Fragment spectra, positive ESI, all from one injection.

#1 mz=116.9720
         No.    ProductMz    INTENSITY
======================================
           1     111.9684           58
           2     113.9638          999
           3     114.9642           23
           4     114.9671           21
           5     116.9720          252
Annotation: Reads as inorganic or metal-containing ion. (p = 0.80).

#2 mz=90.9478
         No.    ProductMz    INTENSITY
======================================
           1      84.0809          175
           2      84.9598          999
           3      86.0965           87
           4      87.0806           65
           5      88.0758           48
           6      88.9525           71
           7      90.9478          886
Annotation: Formula: undetermined. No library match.

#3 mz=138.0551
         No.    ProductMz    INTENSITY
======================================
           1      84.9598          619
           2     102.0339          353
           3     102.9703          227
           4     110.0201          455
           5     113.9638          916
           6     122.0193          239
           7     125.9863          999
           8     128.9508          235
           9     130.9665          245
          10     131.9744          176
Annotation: Mass differences fit 2 H2O to 102.0339. Formula: undetermined. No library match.

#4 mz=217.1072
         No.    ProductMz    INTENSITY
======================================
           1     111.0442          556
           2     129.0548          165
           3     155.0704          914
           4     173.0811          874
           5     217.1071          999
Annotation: Best ion formula, uncertain: C10H17O5+. The call may need more than this one scan. (p = 0.65).
Assigned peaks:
- m/z 111.0442 C6H7O2+
- m/z 129.0548 C6H9O3+ (C4H8O2 lost)
- m/z 155.0704 C8H11O3+ (C2H6O2 lost)
- m/z 173.0811 C8H13O4+ (C2H4O lost)
- m/z 217.1071 C10H17O5+ (precursor)
Structure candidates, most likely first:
- bis(2-hydroxyethyl) hexanedioate, O=C(CCCCC(=O)OCCO)OCCO as [M+H-H2O]+: 7%
- Lactone G (AA-DEG), O=C1CCCCC(=O)OCCOCCO1 as [M+H]+: 7%
- 6-[2-(2-hydroxyethoxy)ethoxy]-6-oxohexanoic acid, O=C(O)CCCCC(=O)OCCOCCO as [M+H-H2O]+: 5%
- none of these: 81%

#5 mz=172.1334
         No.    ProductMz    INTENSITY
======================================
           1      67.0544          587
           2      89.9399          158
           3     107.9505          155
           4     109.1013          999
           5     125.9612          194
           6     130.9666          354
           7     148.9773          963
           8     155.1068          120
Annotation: C9H18NO2+; most likely C9H14O2 as [M+NH4]+. No structure assigned. Some main peaks are unassigned, so the spectrum may be mixed.

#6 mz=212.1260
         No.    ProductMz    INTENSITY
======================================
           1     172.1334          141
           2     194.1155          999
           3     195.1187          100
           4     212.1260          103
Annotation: C9H19NNaO3+; most likely C9H19NO3 as [M+Na]+. No structure assigned. (p = 0.75).
Assigned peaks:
- m/z 172.1334 C9H18NO2+ (HNaO lost)
- m/z 194.1155 C9H17NNaO2+ (H2O lost)
- m/z 212.1260 C9H19NNaO3+ (precursor)

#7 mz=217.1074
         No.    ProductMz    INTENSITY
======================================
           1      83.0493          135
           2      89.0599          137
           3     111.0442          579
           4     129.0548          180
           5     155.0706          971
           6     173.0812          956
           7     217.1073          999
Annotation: [M+H]+ of C10H16O5; best candidate, uncertain: Lactone G (AA-DEG), O=C1CCCCC(=O)OCCOCCO1. (p = 0.61).
Assigned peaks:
- m/z 83.0493 C5H7O+
- m/z 89.0599 C4H9O2+
- m/z 111.0442 C6H7O2+
- m/z 129.0548 C6H9O3+ (C4H8O2 lost)
- m/z 155.0706 C8H11O3+ (C2H6O2 lost)
- m/z 173.0812 C8H13O4+ (C2H4O lost)
- m/z 217.1073 C10H17O5+ (precursor)
Structure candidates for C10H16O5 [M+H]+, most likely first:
- Lactone G (AA-DEG), O=C1CCCCC(=O)OCCOCCO1: 61%
- none of these: 39%

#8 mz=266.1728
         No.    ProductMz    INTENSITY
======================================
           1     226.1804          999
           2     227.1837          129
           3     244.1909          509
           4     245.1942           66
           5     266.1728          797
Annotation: C13H25NNaO3+; most likely C13H25NO3 as [M+Na]+. No structure assigned. This ion alone may not settle the call. (p = 0.82).
Assigned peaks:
- m/z 226.1804 C13H24NO2+ (HNaO lost)
- m/z 266.1728 C13H25NNaO3+ (precursor)
